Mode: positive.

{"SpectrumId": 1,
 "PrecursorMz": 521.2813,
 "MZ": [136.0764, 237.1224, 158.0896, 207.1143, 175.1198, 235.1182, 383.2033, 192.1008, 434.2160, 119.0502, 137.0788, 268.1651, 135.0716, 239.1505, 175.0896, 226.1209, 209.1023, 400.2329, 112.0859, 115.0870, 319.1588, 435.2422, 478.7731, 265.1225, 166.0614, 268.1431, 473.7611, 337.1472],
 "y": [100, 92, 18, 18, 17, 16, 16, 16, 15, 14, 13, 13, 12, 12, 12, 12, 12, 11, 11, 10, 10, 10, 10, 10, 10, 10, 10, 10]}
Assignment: Small ions: 115.0870 C5H11N2O+. Retention time: 180 s.

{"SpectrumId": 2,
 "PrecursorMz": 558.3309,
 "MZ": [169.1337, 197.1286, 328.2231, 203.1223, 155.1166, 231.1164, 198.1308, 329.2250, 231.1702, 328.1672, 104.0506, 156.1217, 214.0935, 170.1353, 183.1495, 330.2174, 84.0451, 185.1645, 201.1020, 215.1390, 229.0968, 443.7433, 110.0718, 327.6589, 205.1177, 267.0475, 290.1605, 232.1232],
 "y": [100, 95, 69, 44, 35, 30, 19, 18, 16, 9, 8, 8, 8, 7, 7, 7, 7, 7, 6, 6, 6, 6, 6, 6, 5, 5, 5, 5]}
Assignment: Small ions: 104.0506 C7H6N+, 84.0451 C4H6NO+. Retention time: 218 s.

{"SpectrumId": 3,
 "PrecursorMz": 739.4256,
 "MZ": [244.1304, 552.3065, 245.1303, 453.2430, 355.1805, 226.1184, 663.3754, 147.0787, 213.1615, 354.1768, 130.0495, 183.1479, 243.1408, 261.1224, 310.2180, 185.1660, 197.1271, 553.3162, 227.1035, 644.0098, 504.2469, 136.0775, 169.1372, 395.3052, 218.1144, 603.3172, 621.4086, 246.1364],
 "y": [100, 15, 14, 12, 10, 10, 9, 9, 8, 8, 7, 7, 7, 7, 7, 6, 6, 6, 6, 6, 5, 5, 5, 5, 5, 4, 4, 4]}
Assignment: Not annotated. Retention time: 231 s.

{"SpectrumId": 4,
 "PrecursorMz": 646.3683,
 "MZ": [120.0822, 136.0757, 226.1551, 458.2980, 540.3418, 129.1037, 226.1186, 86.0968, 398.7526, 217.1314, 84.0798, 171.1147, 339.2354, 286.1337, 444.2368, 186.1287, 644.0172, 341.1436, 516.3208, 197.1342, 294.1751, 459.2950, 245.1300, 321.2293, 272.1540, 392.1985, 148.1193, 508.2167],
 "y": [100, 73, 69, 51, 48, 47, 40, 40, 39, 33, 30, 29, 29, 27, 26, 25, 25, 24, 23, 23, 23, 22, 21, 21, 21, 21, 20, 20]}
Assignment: Small ions: 86.0968 C5H12N+, 84.0798 C5H10N+. Possible markers: 86.0968 (leucine or isoleucine immonium), 84.0798 (lysine or pipecolate immonium). Retention time: 248 s.

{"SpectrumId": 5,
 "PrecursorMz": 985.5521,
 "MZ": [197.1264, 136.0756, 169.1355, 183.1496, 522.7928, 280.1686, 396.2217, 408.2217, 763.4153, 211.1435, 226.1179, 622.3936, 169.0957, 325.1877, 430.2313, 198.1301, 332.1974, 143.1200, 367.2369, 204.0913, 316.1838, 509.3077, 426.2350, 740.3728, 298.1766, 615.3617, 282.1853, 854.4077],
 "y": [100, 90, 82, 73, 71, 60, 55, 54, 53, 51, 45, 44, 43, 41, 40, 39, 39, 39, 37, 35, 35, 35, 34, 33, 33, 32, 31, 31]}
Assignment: Small ions: 169.1355 C9H17N2O+. Retention time: 267 s.

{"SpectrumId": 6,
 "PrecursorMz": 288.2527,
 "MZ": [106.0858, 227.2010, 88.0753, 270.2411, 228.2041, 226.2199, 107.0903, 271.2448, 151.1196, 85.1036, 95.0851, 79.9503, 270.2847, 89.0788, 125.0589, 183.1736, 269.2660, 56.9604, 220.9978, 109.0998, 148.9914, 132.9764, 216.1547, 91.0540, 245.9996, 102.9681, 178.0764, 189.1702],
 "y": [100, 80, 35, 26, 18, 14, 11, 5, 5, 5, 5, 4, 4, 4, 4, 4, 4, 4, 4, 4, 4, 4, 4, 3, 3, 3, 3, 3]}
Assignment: Tentatively Lauryl diethanolamide, CCCCCCCCCCCC(=O)N(CCO)CCO or a related isomer (C16H33NO3, [M+H]+). Retention time: 352 s.
Chance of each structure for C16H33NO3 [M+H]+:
- Lauryl diethanolamide, CCCCCCCCCCCC(=O)N(CCO)CCO (0.66)
- other (0.34)
Peak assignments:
- 88.0753 C4H10NO+
- 95.0851 C7H11+
- 106.0858 C4H12NO2+
- 227.2010 C14H27O2+ loss of C2H7NO
- 270.2411 C16H32NO2+ loss of H2O

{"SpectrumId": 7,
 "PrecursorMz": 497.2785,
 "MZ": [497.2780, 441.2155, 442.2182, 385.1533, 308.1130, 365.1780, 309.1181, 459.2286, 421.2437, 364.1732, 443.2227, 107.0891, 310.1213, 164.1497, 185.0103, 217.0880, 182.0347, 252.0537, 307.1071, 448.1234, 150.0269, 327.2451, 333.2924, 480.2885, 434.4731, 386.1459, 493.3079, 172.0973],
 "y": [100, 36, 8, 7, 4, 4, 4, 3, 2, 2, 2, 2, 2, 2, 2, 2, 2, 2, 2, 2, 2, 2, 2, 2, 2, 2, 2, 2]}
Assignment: [M+Na]+ of C28H43O4P; best candidate, uncertain: bis(2,4-ditert-butylphenyl) hydrogen phosphate, CC(C)(C)c1ccc(OP(=O)(O)Oc2ccc(C(C)(C)C)cc2C(C)(C)C)c(C(C)(C)C)c1. Class: Organic phosphoric acids and derivatives. Another ion of the same compound would help confirm this. Retention time: 494 s.
Peak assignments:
- 385.1533 C20H27NaO4P+
- 441.2155 C24H35NaO4P+ loss of C4H8
- 497.2780 C28H43NaO4P+ precursor

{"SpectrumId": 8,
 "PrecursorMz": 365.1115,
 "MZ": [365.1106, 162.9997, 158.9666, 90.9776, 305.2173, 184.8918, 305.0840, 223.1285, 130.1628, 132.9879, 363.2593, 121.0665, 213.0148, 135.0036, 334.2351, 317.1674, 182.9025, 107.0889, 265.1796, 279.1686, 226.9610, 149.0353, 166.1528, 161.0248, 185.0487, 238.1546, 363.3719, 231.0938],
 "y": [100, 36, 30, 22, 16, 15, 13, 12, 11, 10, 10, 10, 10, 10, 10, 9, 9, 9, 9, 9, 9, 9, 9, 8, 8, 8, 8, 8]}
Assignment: Mass differences fit C6H12O6 to 185.0487. Retention time: 649 s.

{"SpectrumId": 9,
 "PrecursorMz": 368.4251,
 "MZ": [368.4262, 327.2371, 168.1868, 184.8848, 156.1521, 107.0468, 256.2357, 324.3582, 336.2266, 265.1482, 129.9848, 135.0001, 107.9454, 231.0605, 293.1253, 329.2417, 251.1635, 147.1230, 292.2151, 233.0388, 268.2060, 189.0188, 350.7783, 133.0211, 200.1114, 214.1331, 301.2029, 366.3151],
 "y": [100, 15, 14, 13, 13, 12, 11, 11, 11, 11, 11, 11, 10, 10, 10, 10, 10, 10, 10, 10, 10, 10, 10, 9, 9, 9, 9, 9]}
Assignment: Tentative composition C25H54N+. Much of the strong signal is not assigned to this ion. Retention time: 773 s.

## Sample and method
Source: Homo sapiens
Mass spectrometer: maXis
Sample: material: breast milk; method: RPLC positive mode, maXis impact HD
Title: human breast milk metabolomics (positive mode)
